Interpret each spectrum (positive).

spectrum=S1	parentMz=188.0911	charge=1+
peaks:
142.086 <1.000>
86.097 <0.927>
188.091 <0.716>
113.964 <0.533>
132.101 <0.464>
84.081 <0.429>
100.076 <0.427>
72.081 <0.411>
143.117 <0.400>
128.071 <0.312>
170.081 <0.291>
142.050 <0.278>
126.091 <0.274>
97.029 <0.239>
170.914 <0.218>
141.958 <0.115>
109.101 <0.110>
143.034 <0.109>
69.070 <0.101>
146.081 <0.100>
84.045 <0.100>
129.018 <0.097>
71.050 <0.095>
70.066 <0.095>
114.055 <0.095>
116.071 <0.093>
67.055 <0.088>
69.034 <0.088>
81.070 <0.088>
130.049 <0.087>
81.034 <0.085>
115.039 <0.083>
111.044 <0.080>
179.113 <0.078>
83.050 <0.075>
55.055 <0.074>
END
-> Ion C8H14NO4+, likely [M+H]+ of C8H13NO4; structure open. It comes off at 126 s.
Fragment ions: m/z 188.091 C8H14NO4+ precursor; m/z 170.081 C8H12NO3+; m/z 146.081 C6H12NO3+; m/z 143.034 C6H7O4+; m/z 142.086 C7H12NO2+; m/z 142.050 C6H8NO3+; m/z 132.101 C6H14NO2+; m/z 130.049 C5H8NO3+; m/z 129.018 C5H5O4+; m/z 128.071 C6H10NO2+; m/z 126.091 C7H12NO+; m/z 116.071 C5H10NO2+; m/z 115.039 C5H7O3+; m/z 114.055 C5H8NO2+; m/z 111.044 C6H7O2+; m/z 100.076 C5H10NO+; m/z 97.029 C5H5O2+; m/z 86.097 C5H12N+; m/z 84.081 C5H10N+; m/z 84.045 C4H6NO+; m/z 83.050 C5H7O+; m/z 81.070 C6H9+; m/z 81.034 C5H5O+; m/z 72.081 C4H10N+; m/z 71.050 C4H7O+; m/z 70.066 C4H8N+; m/z 69.070 C5H9+; m/z 69.034 C4H5O+; m/z 67.055 C5H7+; m/z 55.055 C4H7+

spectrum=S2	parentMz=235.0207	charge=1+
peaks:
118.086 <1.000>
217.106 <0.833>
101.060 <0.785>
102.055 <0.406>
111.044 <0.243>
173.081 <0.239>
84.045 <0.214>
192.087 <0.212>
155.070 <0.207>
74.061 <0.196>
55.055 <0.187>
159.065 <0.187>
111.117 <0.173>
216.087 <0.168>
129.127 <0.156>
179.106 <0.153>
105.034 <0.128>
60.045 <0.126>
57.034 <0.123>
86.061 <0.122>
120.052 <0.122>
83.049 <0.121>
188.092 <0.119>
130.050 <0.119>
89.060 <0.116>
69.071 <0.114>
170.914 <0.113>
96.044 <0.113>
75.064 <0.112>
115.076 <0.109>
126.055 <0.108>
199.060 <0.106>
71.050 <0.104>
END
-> Ion formula probably C6H12KO7+. Another ion of the same compound would help confirm this. Much of the strong signal is not assigned to this ion. It comes off at 125 s.

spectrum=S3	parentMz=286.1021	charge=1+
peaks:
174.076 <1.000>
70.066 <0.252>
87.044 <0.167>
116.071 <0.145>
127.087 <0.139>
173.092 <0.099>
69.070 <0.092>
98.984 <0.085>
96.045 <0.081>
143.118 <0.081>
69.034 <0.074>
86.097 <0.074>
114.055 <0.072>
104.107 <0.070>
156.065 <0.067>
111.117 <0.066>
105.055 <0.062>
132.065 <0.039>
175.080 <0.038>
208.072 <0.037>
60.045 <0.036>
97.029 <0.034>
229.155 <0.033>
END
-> Ion formula probably C11H16N3O6+. It comes off at 129 s.
Possible structures for C11H15N3O6 [M+H]+ (probability): CC(=O)NC1CC(n2ccc(=O)[nH]c2=O)OC1C(O)O, p=0.11; CC(=O)NC1C(CO)OC(n2ccc(=O)[nH]c2=O)C1O, p=0.08; CN1OCC2(CO)OC(n3ccc(=O)[nH]c3=O)C1C2O, p=0.07; CC1N(O)CC2OC(n3ccc(=O)[nH]c3=O)C(O)C21O, p=0.07; CNC=C(O)C1OC(n2ccc(=O)[nH]c2=O)C(O)C1O, p=0.06; other, p=0.61
Fragment ions: m/z 174.076 C7H12NO4+; m/z 173.092 C7H13N2O3+; m/z 156.065 C7H10NO3+; m/z 127.087 C6H11N2O+; m/z 116.071 C5H10NO2+; m/z 114.055 C5H8NO2+; m/z 111.117 C8H15+; m/z 105.055 C4H9O3+; m/z 96.045 C5H6NO+; m/z 87.044 C4H7O2+; m/z 86.097 C5H12N+; m/z 70.066 C4H8N+; m/z 69.070 C5H9+; m/z 69.034 C4H5O+

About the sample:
Listed for the study as a whole: Bacteria, Fungi
Instrument: Q Exactive Plus
Study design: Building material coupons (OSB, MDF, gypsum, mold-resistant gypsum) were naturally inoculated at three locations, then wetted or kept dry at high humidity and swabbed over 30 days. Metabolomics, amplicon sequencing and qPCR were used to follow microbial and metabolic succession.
Material: building material coupon swab
Setting: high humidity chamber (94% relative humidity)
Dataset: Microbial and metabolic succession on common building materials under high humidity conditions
